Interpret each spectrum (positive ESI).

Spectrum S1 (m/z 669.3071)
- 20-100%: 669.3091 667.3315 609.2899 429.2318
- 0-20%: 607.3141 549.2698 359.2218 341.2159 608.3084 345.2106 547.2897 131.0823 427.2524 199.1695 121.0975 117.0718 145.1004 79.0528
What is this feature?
Best ion formula, uncertain: C31H50NaO14+. This scan alone may not settle the call. Retention 341 s.

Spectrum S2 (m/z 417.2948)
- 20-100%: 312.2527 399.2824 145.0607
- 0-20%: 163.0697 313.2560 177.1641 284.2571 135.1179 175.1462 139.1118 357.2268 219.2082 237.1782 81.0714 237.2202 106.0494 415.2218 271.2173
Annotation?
Best ion formula, uncertain: C21H41N2O6+. Confidence 0.53. Retention 341 s.
Annotated peaks: 106.0494 C3H8NO3+; 139.1118 C9H15O+; 145.0607 C5H9N2O3+; 163.0697 C5H11N2O4+; 175.1462 C13H19+; 219.2082 C16H27+ loss of C5H14N2O6; 237.1782 C10H25N2O4+ loss of C11H16O2; 237.2202 C16H29O+ loss of C5H12N2O5; 284.2571 C17H34NO2+ loss of C4H7NO4; 312.2527 C18H34NO3+ loss of C3H7NO3; 357.2268 C19H33O6+ loss of C2H8N2; 399.2824 C21H39N2O5+ loss of H2O

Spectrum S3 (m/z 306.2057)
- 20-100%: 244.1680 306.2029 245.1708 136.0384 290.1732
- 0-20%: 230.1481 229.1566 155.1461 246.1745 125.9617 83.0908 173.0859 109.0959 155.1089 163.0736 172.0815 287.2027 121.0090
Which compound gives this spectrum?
Likely Droxypropine, CCC(=O)C1(c2ccccc2)CCN(CCOCCO)CC1 (C18H27NO3, [M+H]+). Confidence 0.72. Retention 341 s.
Annotated peaks: 136.0384 C7H6NO2+ loss of C11H22O; 163.0736 C10H11O2+ loss of C8H17NO; 229.1566 C16H21O+ loss of C2H7NO2; 244.1680 C16H22NO+ (*CCN1CCC(C(=O)CC)(c2ccccc2)CC1); 290.1732 C17H24NO3+ loss of CH4; 306.2029 C18H28NO3+ (precursor)
Candidates for C18H27NO3 [M+H]+, with the chance of each: 72% Droxypropine, CCC(=O)C1(c2ccccc2)CCN(CCOCCO)CC1; 28% something else

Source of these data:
Source: Homo sapiens
Instrument: maXis
Study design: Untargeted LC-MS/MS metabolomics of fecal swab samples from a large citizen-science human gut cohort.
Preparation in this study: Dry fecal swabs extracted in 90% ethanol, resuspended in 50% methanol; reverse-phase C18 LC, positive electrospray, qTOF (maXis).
Clinical group: unhealthy (not otherwise specified)
Extract: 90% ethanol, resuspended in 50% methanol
Material: feces
Dataset: AmericanGut3K dataset
Keywords: Fecal
